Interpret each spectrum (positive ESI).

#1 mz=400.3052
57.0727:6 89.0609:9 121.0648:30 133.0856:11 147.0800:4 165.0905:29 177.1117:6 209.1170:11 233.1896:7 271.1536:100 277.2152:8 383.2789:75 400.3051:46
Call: [M+NH4]+ of C22H38O5; a weak lead is Triton X-45(n=4), CC(C)(C)CC(C)(C)c1ccc(OCCOCCOCCOCCO)cc1 or something close to it. (p = 0.52). It comes off at 1.3 min.
Structure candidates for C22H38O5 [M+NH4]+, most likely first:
  Triton X-45(n=4), CC(C)(C)CC(C)(C)c1ccc(OCCOCCOCCOCCO)cc1, p=47%
  CCCCCC(C)(C)c1ccc(OCCOCCOCCOCCO)cc1, p=3%
  none of these, p=50%
Fragment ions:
  m/z 400.3051 C22H42NO5+ (precursor)
  m/z 383.2789 C22H39O5+ (loss of NH3)
  m/z 271.1536 C14H23O5+ (loss of C8H19N)
  m/z 209.1170 C12H17O3+ (loss of C10H25NO2)
  m/z 165.0905 C10H13O2+
  m/z 147.0800 C10H11O+
  m/z 121.0648 C8H9O+

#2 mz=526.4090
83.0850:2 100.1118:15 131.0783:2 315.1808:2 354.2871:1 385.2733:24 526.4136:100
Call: By mass alone: 100.1118 C6H14N+, 83.0850 C6H11+. No formula scored well. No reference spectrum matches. It comes off at 1.3 min.

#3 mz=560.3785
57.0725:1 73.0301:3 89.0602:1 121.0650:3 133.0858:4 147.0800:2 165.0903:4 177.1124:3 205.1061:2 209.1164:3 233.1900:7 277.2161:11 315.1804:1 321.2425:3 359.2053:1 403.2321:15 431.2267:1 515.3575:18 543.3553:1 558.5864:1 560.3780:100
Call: Likely formula C29H50O9 ([M+NH4]+, ion C29H54NO9+). (p = 0.86). It comes off at 1.3 min.
Structure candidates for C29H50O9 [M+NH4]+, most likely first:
  CC(C)(C)CC(C)(C)c1ccc(OCCOCCOCCOCCOCCOCCOCCOC=O)cc1 (in silico), p=12%
  none of these, p=88%
Fragment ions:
  m/z 560.3780 C29H54NO9+ (precursor)
  m/z 543.3553 C29H51O9+ (loss of NH3)
  m/z 515.3575 C28H51O8+ (loss of CH3NO)
  m/z 431.2267 C21H35O9+ (loss of C8H19N)
  m/z 403.2321 C20H35O8+ (loss of C9H19NO)
  m/z 359.2053 C18H31O7+
  m/z 321.2425 C20H33O3+
  m/z 315.1804 C16H27O6+
  m/z 277.2161 C18H29O2+
  m/z 233.1900 C16H25O+
  m/z 209.1164 C12H17O3+
  m/z 205.1061 C9H17O5+
  m/z 177.1124 C8H17O4+
  m/z 165.0903 C10H13O2+
  m/z 147.0800 C10H11O+
  m/z 133.0858 C6H13O3+
  m/z 121.0650 C8H9O+
  m/z 89.0602 C4H9O2+

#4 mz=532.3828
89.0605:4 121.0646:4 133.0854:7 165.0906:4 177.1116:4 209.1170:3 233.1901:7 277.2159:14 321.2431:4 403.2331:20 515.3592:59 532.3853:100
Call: Likely CC(C)(C)CC(C)(C)c1ccc(OCCOCCOCCOCCOCCOCCOCCO)cc1 (C28H50O8, [M+NH4]+). Class: Benzene and substituted derivatives. (p = 0.75). It comes off at 1.3 min.
Structure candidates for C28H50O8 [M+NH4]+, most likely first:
  CC(C)(C)CC(C)(C)c1ccc(OCCOCCOCCOCCOCCOCCOCCO)cc1, p=75%
  CCCCCC(C)(C)c1ccc(OCCOCCOCCOCCOCCOCCOCCO)cc1, p=4%
  none of these, p=21%
Fragment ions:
  m/z 532.3853 C28H54NO8+ (precursor)
  m/z 515.3592 C28H51O8+ (loss of NH3)
  m/z 403.2331 C20H35O8+ (piece *c1ccc(OCCOCCOCCOCCOCCOCCOCCO)cc1)
  m/z 277.2159 C18H29O2+ (piece *CCOCCOc1ccc(C(C)(C)CC(C)(C)C)cc1)
  m/z 233.1901 C16H25O+ (piece *CCOc1ccc(C(C)(C)CC(C)(C)C)cc1)
  m/z 209.1170 C12H17O3+
  m/z 165.0906 C10H13O2+
  m/z 121.0646 C8H9O+

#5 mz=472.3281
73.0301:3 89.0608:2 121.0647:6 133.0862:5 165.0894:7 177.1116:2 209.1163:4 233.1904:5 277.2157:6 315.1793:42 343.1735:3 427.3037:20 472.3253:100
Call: Likely formula C25H42O7 ([M+NH4]+, ion C25H46NO7+). (p = 0.90). It comes off at 1.4 min.
Structure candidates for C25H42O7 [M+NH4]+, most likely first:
  CC(C)(C)CC(C)(C)c1ccc(OCCOCCOCCOCCOCCOC=O)cc1 (in silico), p=19%
  CCCCCCCCOCCOCCOCCOCCOCCOc1ccc(C=O)cc1, p=3%
  none of these, p=78%
Fragment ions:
  m/z 472.3253 C25H46NO7+ (precursor)
  m/z 427.3037 C24H43O6+ (loss of CH3NO)
  m/z 343.1735 C17H27O7+ (loss of C8H19N)
  m/z 315.1793 C16H27O6+ (loss of C9H19NO)
  m/z 277.2157 C18H29O2+ (loss of C7H17NO5)
  m/z 233.1904 C16H25O+
  m/z 209.1163 C12H17O3+
  m/z 121.0647 C8H9O+

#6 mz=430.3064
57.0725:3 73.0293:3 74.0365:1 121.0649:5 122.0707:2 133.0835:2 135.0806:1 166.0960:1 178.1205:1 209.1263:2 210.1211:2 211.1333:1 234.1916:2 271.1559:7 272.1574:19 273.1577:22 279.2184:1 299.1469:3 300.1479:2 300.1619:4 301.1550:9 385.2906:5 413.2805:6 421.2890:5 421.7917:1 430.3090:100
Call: Best ion formula, uncertain: C23H42NO6+. What was isolated is the M+2 isotope of that ion. It comes off at 1.4 min.

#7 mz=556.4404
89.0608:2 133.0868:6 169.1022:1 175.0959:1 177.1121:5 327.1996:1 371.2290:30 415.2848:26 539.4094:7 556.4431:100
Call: [M+NH4]+ of C28H58O9; a weak lead is Octaethylene glycol monododecyl ether, CCCCCCCCCCCCOCCOCCOCCOCCOCCOCCOCCOCCO or something close to it. (p = 0.70). It comes off at 1.5 min.
Structure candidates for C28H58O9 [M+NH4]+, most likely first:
  Octaethylene glycol monododecyl ether, CCCCCCCCCCCCOCCOCCOCCOCCOCCOCCOCCOCCO, p=70%
  none of these, p=30%
Fragment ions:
  m/z 556.4431 C28H62NO9+ (precursor)
  m/z 371.2290 C16H35O9+ (loss of C12H27N)
  m/z 327.1996 C14H31O8+
  m/z 177.1121 C8H17O4+
  m/z 175.0959 C8H15O4+
  m/z 169.1022 C13H13+
  m/z 133.0868 C6H13O3+
  m/z 89.0608 C4H9O2+

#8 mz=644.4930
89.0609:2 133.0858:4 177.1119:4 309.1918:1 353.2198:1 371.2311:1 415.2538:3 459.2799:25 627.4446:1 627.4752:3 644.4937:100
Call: [M+NH4]+ of C32H66O11; a weak lead is CCCCCCCCCCCCOCCOCCOCCOCCOCCOCCOCCOCCOCCOCCO or something close to it. (p = 0.51). It comes off at 1.5 min.
Structure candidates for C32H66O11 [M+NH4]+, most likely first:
  CCCCCCCCCCCCOCCOCCOCCOCCOCCOCCOCCOCCOCCOCCO, p=35%
  CCCCCCCCCCC(C)OCCOCCOCCOCCOCCOCCOCCOCCOCCOCCO (in silico), p=3%
  none of these, p=62%
Fragment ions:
  m/z 644.4937 C32H70NO11+ (precursor)
  m/z 459.2799 C20H43O11+ (loss of C12H27N)
  m/z 415.2538 C18H39O10+
  m/z 309.1918 C14H29O7+
  m/z 177.1119 C8H17O4+
  m/z 133.0858 C6H13O3+
  m/z 89.0609 C4H9O2+

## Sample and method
Organism or sample type: Rattus norvegicus
Method: positive mode
Treatment: 10 minutes exercise
Material: isolated skeletal muscle mitochondria (gastrocnemius)
Strain: low capacity runner (LCR)
Title: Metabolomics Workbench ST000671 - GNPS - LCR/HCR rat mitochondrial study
Tags: Metabolomics Workbench, ST000671, MS analysis
